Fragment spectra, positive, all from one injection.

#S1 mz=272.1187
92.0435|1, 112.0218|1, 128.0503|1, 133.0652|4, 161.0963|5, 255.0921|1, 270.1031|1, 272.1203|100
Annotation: Precursor loses NH3 to 255.0921. Composition C18H14N3+; not identified further. This scan alone may not settle the call. Retention time: 9.8 min.

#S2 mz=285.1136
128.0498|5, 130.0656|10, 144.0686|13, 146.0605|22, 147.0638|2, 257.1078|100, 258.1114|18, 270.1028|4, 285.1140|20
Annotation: Fragments: 130.0656 C9H8N+, 128.0498 C9H6N+. Ion formula probably C18H13N4+. Retention time: 9.8 min.

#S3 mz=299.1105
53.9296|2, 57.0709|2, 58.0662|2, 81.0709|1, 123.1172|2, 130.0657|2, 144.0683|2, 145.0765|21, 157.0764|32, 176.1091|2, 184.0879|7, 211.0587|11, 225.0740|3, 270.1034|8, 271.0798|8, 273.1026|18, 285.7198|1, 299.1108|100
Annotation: Precursor loses C2H4 to 271.0798. Fragment formulas: 271.0798 C10H16NaO7+, 225.0740 C9H14NaO5+, 211.0587 C8H12NaO5+. Ion formula probably C12H20NaO7+. Retention time: 9.9 min.

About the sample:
Species: Homo sapiens
Mass spectrometer: Q Exactive
Sample metadata: material: cultured cells; time: 0.16700000000000001 h
Title: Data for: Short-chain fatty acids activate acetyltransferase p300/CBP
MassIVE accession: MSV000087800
